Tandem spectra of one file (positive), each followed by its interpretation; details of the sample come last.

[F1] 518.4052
strong (>30%): 97.101 [C7H13+] 125.096 189.112 [C9H17O4+] 227.128 [C12H19O4+] 245.138 [C12H21O5+] 313.274 [C19H37O3+] 483.368 [C28H51O6+ (H2O + NH3 lost)]
medium (5-30%): 81.070 [C6H9+] 83.086 [C6H11+] 85.101 [C6H13+] 95.086 [C7H11+] 107.086 [C8H11+] 109.101 [C8H13+] 123.117 [C9H15+] 171.102 [C9H15O3+]
weak (<5%): 79.054 93.070 135.080 143.107 153.091 239.237 257.248
Which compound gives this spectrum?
Tentative composition C28H56NO7+. It comes off at 465 s.

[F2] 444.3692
strong (>30%): 95.049 [C6H7O+] 111.081 [C7H11O+]
medium (5-30%): 93.070 [C7H9+] 95.086 [C7H11+] 113.060 [C6H9O2+] 135.080 153.091 [C9H13O2+]
weak (<5%): 109.101 206.962 239.239 298.753
Best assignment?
Tentative composition C25H50NO5+. This scan alone may not settle the call. It comes off at 461 s.

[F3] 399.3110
strong (>30%): 95.086 [C7H11+] 97.065 [C6H9O+] 125.060 [C7H9O2+] 143.070 [C7H11O3+]
medium (5-30%): 79.054 [C6H7+] 81.070 [C6H9+] 83.086 [C6H11+] 85.101 [C6H13+] 97.101 [C7H13+] 109.101 [C8H13+] 115.075 [C6H11O2+] 239.238 [C16H31O+ (C7H12O4 lost)]
weak (<5%): 106.863 107.086 111.117 [C8H15+] 113.059 [C6H9O2+] 123.117 [C9H15+] 124.991 137.132 [C10H17+] 160.013 199.074 381.190
What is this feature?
Tentative composition C23H43O5+. It comes off at 460 s.

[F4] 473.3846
strong (>30%): 81.070 [C6H9+] 83.086 [C6H11+] 85.101 [C6H13+] 95.085 [C7H11+] 97.101 [C7H13+] 107.086 [C8H11+] 109.101 [C8H13+] 125.096 217.143 [C11H21O4+] 313.274 [C19H37O3+ (C8H16O3 lost)] 455.373 [C27H51O5+ (H2O lost)]
medium (5-30%): 79.055 [C6H7+] 83.049 [C5H7O+] 93.070 [C7H9+] 119.086 [C9H11+] 123.117 [C9H15+] 143.106 [C8H15O2+] 199.133 [C11H19O3+] 233.114 239.237 [C16H31O+] 255.850
What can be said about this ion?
Tentative composition C27H53O6+. It comes off at 467 s.

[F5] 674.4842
strong (>30%): 83.086 [C6H11+] 97.101 [C7H13+] 111.080 [C7H11O+] 125.096 175.097 [C8H15O4+] 189.112 [C9H17O4+] 213.112 [C11H17O4+] 227.128 [C12H19O4+] 383.207 401.218 [C20H33O8+] 469.352 [C27H49O6+] 483.367 [C28H51O6+ (C8H17NO4 lost)] 639.448 [C36H63O9+ (H2O + NH3 lost)]
medium (5-30%): 81.070 [C6H9+] 95.085 [C7H11+] 107.085 [C8H11+] 109.101 [C8H13+] 139.075 [C8H11O2+] 153.091 [C9H13O2+] 157.086 [C8H13O3+] 171.101 [C9H15O3+] 245.138 [C12H21O5+]
Best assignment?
Tentative composition C36H68NO10+. It comes off at 479 s.

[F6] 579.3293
strong (>30%): 180.990 [C4H6O6P+] 235.000 [C7H8O7P+] 262.995 [C8H8O8P+]
medium (5-30%): 145.005 [C5H6O3P+] 152.995 [C3H6O5P+] 162.979 [C4H4O5P+] 188.995 [C6H6O5P+] 191.011 [C6H8O5P+] 207.006 [C6H8O6P+] 216.990 [C7H6O6P+] 219.006 [C7H8O6P+] 237.052 [C8H14O6P+] 244.985 [C8H6O7P+] 319.058 375.121 449.194 [C20H34O9P+ (C8H18O lost)]
weak (<5%): 134.984 199.000 [C4H8O7P+] 275.068 291.063 293.115 [C12H22O6P+] 393.133
Best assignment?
C28H52O10P+; most likely C28H51O10P as [M+H]+. No structure assigned. It comes off at 444 s.
Possible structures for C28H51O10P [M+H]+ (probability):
0.18 CCCCOC(=O)CC(C(=O)OCCCC)P(=O)(OCCCC)C(CC(=O)OCCCC)C(=O)OCCCC (in silico)
0.82 not listed

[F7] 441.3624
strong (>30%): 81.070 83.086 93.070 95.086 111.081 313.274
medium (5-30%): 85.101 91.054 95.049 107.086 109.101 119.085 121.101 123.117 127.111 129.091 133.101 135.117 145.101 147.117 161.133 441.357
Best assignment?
Small ions: 161.133 C12H17+, 147.117 C11H15+, 145.101 C11H13+, 135.117 C10H15+, 129.091 C7H13O2+, 123.117 C9H15+, 119.085 C9H11+, 111.081 C7H11O+, 109.101 C8H13+, 107.086 C8H11+, 95.086 C7H11+, 95.049 C6H7O+, 93.070 C7H9+, 91.054 C7H7+, 85.101 C6H13+, 83.086 C6H11+, 81.070 C6H9+. No confident formula. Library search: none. It comes off at 458 s.

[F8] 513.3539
strong (>30%): 95.086 [C7H11+] 185.132 [C14H17+] 191.179 [C14H23+] 203.143 [C14H19O+] 513.354 [precursor]
medium (5-30%): 107.085 [C8H11+] 109.101 [C8H13+] 119.085 [C9H11+] 121.101 133.102 135.117 [C10H15+] 147.117 [C11H15+] 161.133 [C12H17+] 177.127 [C12H17O+] 179.106 [C11H15O2+] 187.148 [C14H19+] 189.128 [C13H17O+] 189.164 [C14H21+] 203.180 [C15H23+] 375.305 [C28H39+ (C2H11NaO5 lost)] 435.325 453.335 [C28H46NaO3+ (C2H4O2 lost)]
What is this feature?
Tentative composition C30H50NaO5+. This scan alone may not settle the call. It comes off at 455 s.

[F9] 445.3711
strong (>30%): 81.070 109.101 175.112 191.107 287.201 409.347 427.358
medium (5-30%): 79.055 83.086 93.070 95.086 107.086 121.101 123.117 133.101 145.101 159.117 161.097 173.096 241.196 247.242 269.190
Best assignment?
Small ions: 159.117 C12H15+, 145.101 C11H13+, 123.117 C9H15+, 109.101 C8H13+, 107.086 C8H11+, 95.086 C7H11+, 93.070 C7H9+, 83.086 C6H11+, 81.070 C6H9+, 79.055 C6H7+. No confident formula. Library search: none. It comes off at 451 s.

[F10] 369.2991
strong (>30%): 369.298 [precursor]
medium (5-30%): 95.049 [C6H7O+] 95.085 [C7H11+] 324.326
weak (<5%): 81.070 [C6H9+] 83.086 [C6H11+] 109.101 [C8H13+] 141.045 161.133 [C12H17+]
Best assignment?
[M+Na]+ of C20H42O4; a weak lead is 2-[2-(2-tetradecoxyethoxy)ethoxy]ethanol, CCCCCCCCCCCCCCOCCOCCOCCO or something close to it. This ion alone may not settle the call. It comes off at 441 s.

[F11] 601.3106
strong (>30%): 315.097 [C12H21NaO6P+] 601.310 [precursor]
medium (5-30%): 179.068 [C8H12NaO3+] 213.028 [C7H11NaO4P+] 259.035 [C8H13NaO6P+] 443.181 [C19H33NaO8P+ (C9H18O2 lost)] 471.175 [C20H33NaO9P+ (C8H18O lost)] 499.243 [C23H41NaO8P+ (C5H10O2 lost)] 527.237 [C24H41NaO9P+ (C4H10O lost)] 545.247 [C24H43NaO10P+ (C4H8 lost)]
weak (<5%): 93.070 [C7H9+] 95.085 [C7H11+] 97.100 [C7H13+] 109.065 [C7H9O+] 165.911 173.903 177.029 [C4H11NaO4P+] 235.221 287.102 [C11H21NaO5P+] 317.172 427.187 [C19H33NaO7P+ (C9H18O3 lost)] 501.258 [C23H43NaO8P+ (C5H8O2 lost)]
Which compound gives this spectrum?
C28H51NaO10P+; most likely C28H51O10P as [M+Na]+. No structure assigned. This scan alone may not settle the call. It comes off at 445 s.

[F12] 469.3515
strong (>30%): 83.086 [C6H11+] 95.086 [C7H11+] 111.080 [C7H11O+] 175.096 [C8H15O4+] 469.353 [precursor]
medium (5-30%): 81.070 [C6H9+] 85.101 [C6H13+] 93.070 [C7H9+] 97.101 [C7H13+] 109.101 [C8H13+] 123.117 [C9H15+] 129.091 [C7H13O2+] 157.086 [C8H13O3+] 213.113 [C11H17O4+]
weak (<5%): 79.054 95.049 97.065 107.085 [C8H11+] 121.064 131.085 139.076 [C8H11O2+] 239.237
Annotation?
Tentative composition C27H49O6+. It comes off at 456 s.

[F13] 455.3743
strong (>30%): 79.055 [C6H7+] 81.070 [C6H9+] 83.086 [C6H11+] 85.101 [C6H13+] 95.086 [C7H11+] 97.101 [C7H13+] 107.086 [C8H11+] 125.096
medium (5-30%): 78.926 83.049 [C5H7O+] 93.070 [C7H9+] 109.101 [C8H13+] 123.117 [C9H15+] 137.132 [C10H17+] 143.107 [C8H15O2+] 151.076 [C9H11O2+] 239.237 [C16H31O+] 282.925 313.275 [C19H37O3+ (C8H14O2 lost)] 315.156 332.243 351.655
What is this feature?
Tentative composition C27H51O5+. This ion alone may not settle the call. It comes off at 466 s.

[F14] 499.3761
strong (>30%): 189.164 [C14H21+] 499.377 [precursor]
medium (5-30%): 81.070 [C6H9+] 95.086 [C7H11+] 105.070 [C8H9+] 107.085 [C8H11+] 109.101 [C8H13+] 121.101 123.118 [C9H15+] 133.101 135.956 175.148 [C13H19+] 191.179 [C14H23+] 219.980 474.553
What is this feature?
Tentative composition C32H51O4+. This scan alone may not settle the call. It comes off at 450 s.

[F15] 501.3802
strong (>30%): 97.101 [C7H13+] 125.096 189.112 [C9H17O4+] 227.127 [C12H19O4+] 245.138 [C12H21O5+] 313.273 [C19H37O3+ (C9H16O4 lost)] 483.367 [C28H51O6+ (H2O lost)]
medium (5-30%): 79.054 [C6H7+] 81.070 [C6H9+] 83.086 [C6H11+] 85.101 [C6H13+] 88.877 93.070 [C7H9+] 95.086 [C7H11+] 98.039 107.085 [C8H11+] 109.101 [C8H13+] 123.117 [C9H15+] 153.091 [C9H13O2+] 171.102 [C9H15O3+] 238.219 344.050
Annotation?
Tentative composition C28H53O7+. It comes off at 463 s.

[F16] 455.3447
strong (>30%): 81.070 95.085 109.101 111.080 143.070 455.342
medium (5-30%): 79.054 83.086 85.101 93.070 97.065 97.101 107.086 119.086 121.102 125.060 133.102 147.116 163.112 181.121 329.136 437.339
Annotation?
Small ions: 163.112 C11H15O+, 143.070 C7H11O3+, 125.060 C7H9O2+, 119.086 C9H11+, 111.080 C7H11O+, 109.101 C8H13+, 107.086 C8H11+, 97.101 C7H13+, 97.065 C6H9O+, 95.085 C7H11+, 93.070 C7H9+, 85.101 C6H13+, 83.086 C6H11+, 81.070 C6H9+, 79.054 C6H7+. No confident formula. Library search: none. It comes off at 449 s.

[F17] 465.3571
strong (>30%): 125.060 [C7H9O2+] 149.096 [C10H13O+] 209.117 [C12H17O3+] 465.358 [precursor]
medium (5-30%): 81.070 [C6H9+] 93.070 [C7H9+] 95.086 [C7H11+] 97.065 [C6H9O+] 99.044 [C5H7O2+] 101.023 [C4H5O3+] 101.059 [C5H9O2+] 107.086 [C8H11+] 109.101 [C8H13+] 119.085 [C9H11+] 121.065 [C8H9O+] 121.101 131.085 [C10H11+] 135.117 [C10H15+] 145.101 [C11H13+] 163.111 [C11H15O+] 167.107 [C10H15O2+] 191.107 [C12H15O2+]
Best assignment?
The ion is C28H49O5+. This scan alone may not settle the call. It comes off at 479 s.

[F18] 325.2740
strong (>30%): 81.070 [C6H9+] 93.070 [C7H9+] 95.086 [C7H11+] 107.085 [C8H11+] 109.101 [C8H13+] 121.101 135.117 [C10H15+ (C10H22O3 lost)] 141.127 [C9H17O+ (C11H20O2 lost)] 153.127 [C10H17O+ (C10H20O2 lost)] 183.138 [C11H19O2+ (C9H18O lost)] 279.232 [C18H31O2+ (C2H6O lost)]
medium (5-30%): 79.054 [C6H7+] 83.086 [C6H11+] 97.101 [C7H13+] 123.117 [C9H15+] 139.112 [C9H15O+ (C11H22O2 lost)] 149.133 [C11H17+ (C9H20O3 lost)] 169.159 [C11H21O+ (C9H16O2 lost)] 233.227 [C17H29+ (C3H8O3 lost)] 243.211 [C18H27+ (C2H10O3 lost)] 251.237 [C17H31O+ (C3H6O2 lost)] 261.221 [C18H29O+ (C2H8O2 lost)]
Best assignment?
C20H37O3+; most likely C20H36O3 as [M+H]+. No structure assigned. It comes off at 451 s.

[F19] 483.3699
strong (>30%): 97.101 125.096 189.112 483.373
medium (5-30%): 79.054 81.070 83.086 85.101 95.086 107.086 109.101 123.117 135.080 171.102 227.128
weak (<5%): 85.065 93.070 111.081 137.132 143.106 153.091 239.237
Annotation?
Small ions: 171.102 C9H15O3+, 143.106 C8H15O2+, 123.117 C9H15+, 109.101 C8H13+, 107.086 C8H11+, 97.101 C7H13+, 95.086 C7H11+, 93.070 C7H9+, 85.101 C6H13+, 83.086 C6H11+, 81.070 C6H9+, 79.054 C6H7+. Tentative formulas, best first: C28H51O6+, score 0.39. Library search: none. It comes off at 465 s.

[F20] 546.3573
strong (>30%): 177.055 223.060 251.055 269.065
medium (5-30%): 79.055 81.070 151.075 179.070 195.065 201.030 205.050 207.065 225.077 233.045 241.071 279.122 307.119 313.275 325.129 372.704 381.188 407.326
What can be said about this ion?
Small ions: 81.070 C6H9+, 79.055 C6H7+. Tentative formulas, best first: C28H53NO7P+, score 0.16. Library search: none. It comes off at 455 s.

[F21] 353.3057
strong (>30%): 81.070 [C6H9+] 85.101 [C6H13+] 93.070 [C7H9+] 95.086 [C7H11+] 97.101 [C7H13+] 109.101 [C8H13+] 123.117 [C9H15+] 135.080 197.190 [C13H25O+ (C9H16O2 lost)] 307.263 [C20H35O2+ (C2H6O lost)]
medium (5-30%): 79.054 [C6H7+] 83.086 [C6H11+] 95.049 [C6H7O+] 107.086 [C8H11+] 119.086 [C9H11+] 121.101 131.085 [C10H11+] 135.117 [C10H15+] 271.242 [C20H31+ (C2H10O3 lost)] 279.268 [C19H35O+ (C3H6O2 lost)] 289.252 [C20H33O+ (C2H8O2 lost)] 353.307 [precursor]
What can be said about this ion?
A weak lead: FA 20:2;O ethyl ester, C22H40O3, [M+H]+. It comes off at 442 s.

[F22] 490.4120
strong (>30%): 97.101 [C7H13+] 217.144 [C11H21O4+] 313.274 [C19H37O3+ (C8H19NO3 lost)] 455.374 [C27H51O5+ (H2O + NH3 lost)]
medium (5-30%): 79.054 [C6H7+] 81.070 [C6H9+] 83.086 [C6H11+] 85.101 [C6H13+] 95.086 [C7H11+] 107.085 [C8H11+] 109.101 [C8H13+] 122.103 123.117 [C9H15+] 125.096 143.107 [C8H15O2+] 239.238 [C16H31O+]
What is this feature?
Tentative composition C27H56NO6+. It comes off at 466 s.

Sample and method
Source given for the study: Homo sapiens
Mass spectrometer: Q Exactive
Study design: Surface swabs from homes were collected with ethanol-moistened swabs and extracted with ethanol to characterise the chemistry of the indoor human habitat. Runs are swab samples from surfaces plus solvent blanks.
Setting: house
Material: surface swab
Extract: ethanol
Data set: Homechem LCMS data
Tags: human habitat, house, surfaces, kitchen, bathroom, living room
